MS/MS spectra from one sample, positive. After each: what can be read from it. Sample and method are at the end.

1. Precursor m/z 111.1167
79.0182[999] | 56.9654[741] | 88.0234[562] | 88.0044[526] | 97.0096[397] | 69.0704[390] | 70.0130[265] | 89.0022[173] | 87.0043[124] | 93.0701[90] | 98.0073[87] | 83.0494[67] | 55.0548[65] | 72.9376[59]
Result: Ion formula C8H15+; adduct and structure open. This scan alone may not settle the call. Much of the strong signal is not assigned to this ion. Retention 15.0 min.

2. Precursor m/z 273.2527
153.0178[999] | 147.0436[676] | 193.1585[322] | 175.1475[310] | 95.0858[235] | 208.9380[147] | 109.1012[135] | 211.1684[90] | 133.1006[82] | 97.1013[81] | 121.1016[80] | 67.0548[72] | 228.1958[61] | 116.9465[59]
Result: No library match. Formula: undetermined. Small ions: 109.1012 C8H13+, 97.1013 C7H13+, 67.0548 C5H7+. Retention 8.7 min.

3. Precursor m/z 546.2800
207.9975[999] (C3H8NNaO6P+) | 339.2873[414] | 120.9660[259] | 110.0212[71] (C3H5NNaO2+) | 81.0702[58] (C6H9+) | 340.2921[30]
Result: Likely the lipid LPS 18:1 (C24H46NO9P, [M+Na]+). Retention 9.1 min.

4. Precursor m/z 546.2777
207.9973[999] (C3H8NNaO6P+) | 339.2862[332] | 120.9662[242] | 315.1479[42] | 247.2048[41] | 89.0602[39] | 95.0857[38] | 224.2183[37] | 387.1639[37] | 377.8356[37]
Result: Likely formula C24H46NO9P ([M+Na]+, ion C24H46NNaO9P+). Retention 10.1 min.

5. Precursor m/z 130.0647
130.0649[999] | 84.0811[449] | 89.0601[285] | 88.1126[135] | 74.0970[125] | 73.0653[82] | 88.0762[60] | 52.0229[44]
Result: Best ion formula, uncertain: C9H8N+. Possibly formed in the source. Retention 11.7 min.

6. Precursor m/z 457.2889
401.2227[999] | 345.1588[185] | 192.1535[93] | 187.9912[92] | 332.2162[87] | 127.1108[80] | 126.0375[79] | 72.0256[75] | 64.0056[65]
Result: Best ion formula, uncertain: C28H41O5+. This scan alone may not settle the call. Much of the strong signal is not assigned to this ion. Retention 11.8 min.

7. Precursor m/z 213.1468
127.1115[999] (C8H15O+ (C4H6O2 lost)) | 109.1012[468] (C8H13+ (C4H8O3 lost)) | 95.0855[256] (C7H11+ (C5H10O3 lost)) | 110.0657[183] | 112.0738[173]
Result: Likely formula C12H20O3 ([M+H]+, ion C12H21O3+). Retention 9.8 min.

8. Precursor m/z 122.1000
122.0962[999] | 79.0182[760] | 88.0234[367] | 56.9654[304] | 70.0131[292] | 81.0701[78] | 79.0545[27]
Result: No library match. Formula: undetermined. Retention 9.1 min.

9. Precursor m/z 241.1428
134.0597[999] | 95.0859[406] (C7H11+ (C6H10O4 lost)) | 103.0755[346] (C5H11O2+ (C8H10O2 lost)) | 59.0497[334] (C3H7O+ (C10H14O3 lost)) | 81.0703[266] (C6H9+ (C7H12O4 lost)) | 83.0494[161] (C5H7O+ (C8H14O3 lost)) | 111.0441[133] (C6H7O2+ (C7H14O2 lost)) | 107.0859[128] (C8H11+ (C5H10O4 lost)) | 93.0701[117] (C7H9+ (C6H12O4 lost)) | 67.0547[117] (C5H7+ (C8H14O4 lost)) | 121.1015[101] (C9H13+ (C4H8O4 lost)) | 135.1172[94] (C10H15+ (C3H6O4 lost)) | 105.0339[86] (C7H5O+ (C6H16O3 lost)) | 167.1433[85] (C11H19O+ (C2H2O3 lost))
Result: Best ion formula, uncertain: C13H21O4+. Retention 8.8 min.

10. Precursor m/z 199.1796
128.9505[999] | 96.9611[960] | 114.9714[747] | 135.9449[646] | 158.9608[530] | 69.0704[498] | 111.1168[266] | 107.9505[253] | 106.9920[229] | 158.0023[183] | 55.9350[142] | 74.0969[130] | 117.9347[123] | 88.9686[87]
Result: Best ion formula, uncertain: C11H23N2O+. This spectrum alone may not be enough to confirm it. Much of the strong signal is not assigned to this ion. Retention 14.8 min.

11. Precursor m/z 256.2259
153.0181[999] | 163.0745[991] | 95.0856[922] (C7H11+ (C8H19NO2 lost)) | 131.0485[876] | 81.0703[861] (C6H9+ (C9H21NO2 lost)) | 97.1013[568] (C7H13+ (C8H17NO2 lost)) | 83.0860[512] (C6H11+ (C9H19NO2 lost)) | 109.1012[483] (C8H13+ (C7H17NO2 lost)) | 69.0704[307] (C5H9+ (C10H21NO2 lost)) | 105.0337[307] | 121.1008[303] (C9H13+ (C6H17NO2 lost)) | 203.1791[212] (C15H23+ (2 H2O + NH3 lost)) | 67.0547[207] (C5H7+ (C10H23NO2 lost)) | 133.1010[196] (C10H13+ (C5H17NO2 lost))
Result: Best ion formula, uncertain: C15H30NO2+. This scan alone may not settle the call. Retention 9.2 min.

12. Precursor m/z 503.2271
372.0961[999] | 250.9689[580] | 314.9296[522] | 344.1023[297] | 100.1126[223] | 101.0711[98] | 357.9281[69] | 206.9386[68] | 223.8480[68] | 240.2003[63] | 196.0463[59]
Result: Best ion formula, uncertain: C27H35O9+. This ion alone may not settle the call. Much of the strong signal is not assigned to this ion. Retention 8.9 min.

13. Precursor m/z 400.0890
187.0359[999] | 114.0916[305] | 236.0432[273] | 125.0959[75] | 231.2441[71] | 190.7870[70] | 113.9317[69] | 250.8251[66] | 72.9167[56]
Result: Likely formula C20H15N3O5 ([M+Na]+, ion C20H15N3NaO5+). This ion alone may not settle the call. Retention 8.7 min.

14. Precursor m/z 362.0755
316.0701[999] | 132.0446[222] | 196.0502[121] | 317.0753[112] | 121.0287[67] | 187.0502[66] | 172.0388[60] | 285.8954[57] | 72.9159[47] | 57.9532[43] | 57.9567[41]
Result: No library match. Formula: undetermined. Mass differences fit CH2O2 to 316.0701. Retention 13.3 min.

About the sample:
Organisms in the study include: Bacteria, Fungi
MS platform: Q Exactive Plus
Preparation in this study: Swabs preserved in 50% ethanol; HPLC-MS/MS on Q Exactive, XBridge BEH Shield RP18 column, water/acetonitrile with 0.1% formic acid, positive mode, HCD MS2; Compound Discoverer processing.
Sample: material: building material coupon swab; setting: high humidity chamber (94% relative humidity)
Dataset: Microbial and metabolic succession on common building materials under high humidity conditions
